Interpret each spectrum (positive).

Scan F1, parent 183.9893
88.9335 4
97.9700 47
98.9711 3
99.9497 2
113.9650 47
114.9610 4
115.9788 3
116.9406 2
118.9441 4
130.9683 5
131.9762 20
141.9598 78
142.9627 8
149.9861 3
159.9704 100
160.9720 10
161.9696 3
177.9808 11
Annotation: Reads as inorganic or metal-containing ion. Estimated probability 0.80. Retention time: 31 s.

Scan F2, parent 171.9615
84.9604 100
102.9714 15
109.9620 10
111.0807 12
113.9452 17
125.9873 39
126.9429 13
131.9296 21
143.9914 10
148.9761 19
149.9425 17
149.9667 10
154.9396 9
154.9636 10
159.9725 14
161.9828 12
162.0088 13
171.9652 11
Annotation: Reads as inorganic or metal-containing ion. Estimated probability 0.65. Retention time: 32 s.

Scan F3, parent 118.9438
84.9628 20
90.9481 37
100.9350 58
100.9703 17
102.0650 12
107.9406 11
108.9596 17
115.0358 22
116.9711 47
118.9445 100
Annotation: Reads as inorganic or metal-containing ion. Estimated probability 0.65. Retention time: 32 s.

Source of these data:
Mass spectrometer: maXis 4G
Run type: blank
Dataset: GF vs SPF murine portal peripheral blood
